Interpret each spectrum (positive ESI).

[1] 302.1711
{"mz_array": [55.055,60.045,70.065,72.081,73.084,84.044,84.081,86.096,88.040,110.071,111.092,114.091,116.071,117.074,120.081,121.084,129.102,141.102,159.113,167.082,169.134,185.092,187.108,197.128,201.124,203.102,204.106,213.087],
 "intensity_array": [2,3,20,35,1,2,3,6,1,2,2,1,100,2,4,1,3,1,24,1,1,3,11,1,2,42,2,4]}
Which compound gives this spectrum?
Tentatively Ser-Val-Pro, CC(C)C(NC(=O)C(N)CO)C(=O)N1CCCC1C(=O)O or a related isomer (C13H23N3O5, [M+H]+). Class: Carboxylic acids and derivatives. Observed at 124 s.
Peaks: 70.065: C4H8N+; 72.081: C4H10N+; 86.096: C5H12N+; 116.071: C5H10NO2+; 120.081: C8H10N+; 159.113: C7H15N2O2+; 187.108: C8H15N2O3+; 203.102: C8H15N2O4+; 213.087: C9H13N2O4+
Chance of each structure for C13H23N3O5 [M+H]+: Ser-Val-Pro, CC(C)C(NC(=O)C(N)CO)C(=O)N1CCCC1C(=O)O: 69%; not listed: 31%

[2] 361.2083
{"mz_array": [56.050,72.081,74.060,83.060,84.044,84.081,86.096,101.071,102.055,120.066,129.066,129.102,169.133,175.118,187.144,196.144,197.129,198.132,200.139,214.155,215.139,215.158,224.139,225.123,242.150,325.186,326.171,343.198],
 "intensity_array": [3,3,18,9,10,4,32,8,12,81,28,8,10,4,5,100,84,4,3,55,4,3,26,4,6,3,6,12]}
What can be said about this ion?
Ion C15H29N4O6+, likely [M+H]+ of C15H28N4O6; structure open. Observed at 126 s.
Peaks: 74.060: C3H8NO+; 83.060: C4H7N2+; 84.044: C4H6NO+; 84.081: C5H10N+; 86.096: C5H12N+; 101.071: C4H9N2O+; 102.055: C4H8NO2+; 120.066: C4H10NO3+; 129.066: C5H9N2O2+; 129.102: C6H13N2O+; 169.133: C9H17N2O+; 175.118: C6H15N4O2+; 187.144: C9H19N2O2+; 196.144: C10H18N3O+; 197.129: C10H17N2O2+; 214.155: C10H20N3O2+; 224.139: C11H18N3O2+; 225.123: C11H17N2O3+; 242.150: C11H20N3O3+; 326.171: C15H24N3O5+; 343.198: C15H27N4O5+
Chance of each structure for C15H28N4O6 [M+H]+: Gln-Leu-Thr, CC(C)CC(NC(=O)C(N)CCC(N)=O)C(=O)NC(C(=O)O)C(C)O: 11%; Gln-Ile-Thr, CCC(C)C(NC(=O)C(N)CCC(N)=O)C(=O)NC(C(=O)O)C(C)O: 8%; not listed: 81%

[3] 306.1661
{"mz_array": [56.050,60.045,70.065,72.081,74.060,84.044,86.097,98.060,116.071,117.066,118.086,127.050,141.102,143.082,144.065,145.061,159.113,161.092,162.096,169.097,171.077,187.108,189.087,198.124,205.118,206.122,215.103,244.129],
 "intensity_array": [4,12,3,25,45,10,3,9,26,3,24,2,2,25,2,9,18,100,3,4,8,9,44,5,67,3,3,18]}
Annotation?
Tentatively Thr-Ser-Val, CC(C)C(NC(=O)C(CO)NC(=O)C(N)C(C)O)C(=O)O or a related isomer (C12H23N3O6, [M+H]+). Class: Polypeptides. Observed at 126 s.
Peaks: 56.050: C3H6N+; 60.045: C2H6NO+; 72.081: C4H10N+; 74.060: C3H8NO+; 84.044: C4H6NO+; 98.060: C5H8NO+; 116.071: C5H10NO2+; 118.086: C5H12NO2+; 143.082: C6H11N2O2+; 145.061: C5H9N2O3+; 159.113: C7H15N2O2+; 161.092: C6H13N2O3+; 171.077: C7H11N2O3+; 187.108: C8H15N2O3+; 189.087: C7H13N2O4+; 198.124: C9H16N3O2+; 205.118: C8H17N2O4+; 244.129: C10H18N3O4+
Chance of each structure for C12H23N3O6 [M+H]+: Thr-Ser-Val, CC(C)C(NC(=O)C(CO)NC(=O)C(N)C(C)O)C(=O)O: 36%; not listed: 64%

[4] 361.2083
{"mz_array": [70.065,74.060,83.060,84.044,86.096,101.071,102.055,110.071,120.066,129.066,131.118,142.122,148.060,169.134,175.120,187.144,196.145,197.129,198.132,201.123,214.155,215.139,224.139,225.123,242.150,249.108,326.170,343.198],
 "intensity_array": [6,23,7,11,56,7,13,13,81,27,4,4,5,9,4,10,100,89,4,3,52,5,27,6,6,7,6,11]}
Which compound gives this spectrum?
Ion C15H29N4O6+, likely [M+H]+ of C15H28N4O6; structure open. Observed at 131 s.
Peaks: 70.065: C4H8N+; 74.060: C3H8NO+; 83.060: C4H7N2+; 84.044: C4H6NO+; 86.096: C5H12N+; 101.071: C4H9N2O+; 102.055: C4H8NO2+; 110.071: C5H8N3+; 120.066: C4H10NO3+; 129.066: C5H9N2O2+; 148.060: C5H10NO4+; 169.134: C9H17N2O+; 175.120: C6H15N4O2+; 187.144: C9H19N2O2+; 196.145: C10H18N3O+; 197.129: C10H17N2O2+; 214.155: C10H20N3O2+; 215.139: C10H19N2O3+; 224.139: C11H18N3O2+; 225.123: C11H17N2O3+; 242.150: C11H20N3O3+; 249.108: C9H17N2O6+; 326.170: C15H24N3O5+; 343.198: C15H27N4O5+
Chance of each structure for C15H28N4O6 [M+H]+: Gln-Leu-Thr, CC(C)CC(NC(=O)C(N)CCC(N)=O)C(=O)NC(C(=O)O)C(C)O: 11%; Gln-Ile-Thr, CCC(C)C(NC(=O)C(N)CCC(N)=O)C(=O)NC(C(=O)O)C(C)O: 8%; not listed: 81%

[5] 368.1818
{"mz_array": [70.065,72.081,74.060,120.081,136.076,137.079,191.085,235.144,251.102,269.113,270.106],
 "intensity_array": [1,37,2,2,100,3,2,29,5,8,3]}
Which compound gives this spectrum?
Ion C17H26N3O6+, likely [M+H]+ of C17H25N3O6; structure open. Class: Polypeptides. Observed at 132 s.
Peaks: 72.081: C4H10N+; 136.076: C8H10NO+; 235.144: C13H19N2O2+; 251.102: C12H15N2O4+; 269.113: C12H17N2O5+
Chance of each structure for C17H25N3O6 [M+H]+: Val-Tyr-Ser, CC(C)C(N)C(=O)NC(Cc1ccc(O)cc1)C(=O)NC(CO)C(=O)O: 30%; not listed: 70%

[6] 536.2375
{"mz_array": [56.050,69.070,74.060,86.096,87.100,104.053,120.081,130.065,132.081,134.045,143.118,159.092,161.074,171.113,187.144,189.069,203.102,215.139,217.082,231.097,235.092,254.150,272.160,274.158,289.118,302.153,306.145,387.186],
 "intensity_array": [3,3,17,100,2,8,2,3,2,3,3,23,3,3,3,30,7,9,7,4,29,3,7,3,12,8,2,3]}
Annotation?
Tentative composition C21H38N5O9S+. A better scan would help confirm this. Observed at 167 s.
Peaks: 74.060: C3H8NO+; 86.096: C5H12N+; 104.053: C4H10NS+; 159.092: C10H11N2+; 203.102: C8H15N2O4+; 215.139: C10H19N2O3+; 217.082: C8H13N2O5+; 235.092: C8H15N2O6+; 272.160: C12H22N3O4+; 302.153: C13H24N3O3S+

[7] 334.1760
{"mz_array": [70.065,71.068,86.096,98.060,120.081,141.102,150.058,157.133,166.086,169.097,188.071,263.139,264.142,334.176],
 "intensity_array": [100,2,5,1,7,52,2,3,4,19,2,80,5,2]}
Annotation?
[M+H]+ of C17H23N3O4; probably Ala-Pro-Phe, CC(N)C(=O)N1CCCC1C(=O)NC(Cc1ccccc1)C(=O)O or a near isomer. Class: Polypeptides. Observed at 180 s.
Peaks: 70.065: C4H8N+; 86.096: C5H12N+; 120.081: C8H10N+; 141.102: C7H13N2O+; 166.086: C9H12NO2+; 169.097: C8H13N2O2+; 263.139: C14H19N2O3+; 334.176: precursor
Chance of each structure for C17H23N3O4 [M+H]+: Ala-Pro-Phe, CC(N)C(=O)N1CCCC1C(=O)NC(Cc1ccccc1)C(=O)O: 74%; not listed: 26%

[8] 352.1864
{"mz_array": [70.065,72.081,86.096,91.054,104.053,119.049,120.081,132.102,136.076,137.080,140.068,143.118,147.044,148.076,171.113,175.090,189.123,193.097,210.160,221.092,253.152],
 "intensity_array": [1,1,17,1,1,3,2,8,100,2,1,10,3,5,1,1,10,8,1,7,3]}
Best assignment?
Tentatively Tyr-Gly-Leu, CC(C)CC(NC(=O)CNC(=O)C(N)Cc1ccc(O)cc1)C(=O)O or a related isomer (C17H25N3O5, [M+H]+). Observed at 181 s.
Peaks: 86.096: C5H12N+; 132.102: C6H14NO2+; 136.076: C8H10NO+; 143.118: C7H15N2O+; 148.076: C9H10NO+; 189.123: C8H17N2O3+; 193.097: C10H13N2O2+; 221.092: C11H13N2O3+
Chance of each structure for C17H25N3O5 [M+H]+: Tyr-Gly-Leu, CC(C)CC(NC(=O)CNC(=O)C(N)Cc1ccc(O)cc1)C(=O)O: 24%; Tyr-Gly-Ile, CCC(C)C(NC(=O)CNC(=O)C(N)Cc1ccc(O)cc1)C(=O)O: 7%; not listed: 69%

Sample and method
Source given for the study: Mammalia
Acquired on: Q Exactive
Study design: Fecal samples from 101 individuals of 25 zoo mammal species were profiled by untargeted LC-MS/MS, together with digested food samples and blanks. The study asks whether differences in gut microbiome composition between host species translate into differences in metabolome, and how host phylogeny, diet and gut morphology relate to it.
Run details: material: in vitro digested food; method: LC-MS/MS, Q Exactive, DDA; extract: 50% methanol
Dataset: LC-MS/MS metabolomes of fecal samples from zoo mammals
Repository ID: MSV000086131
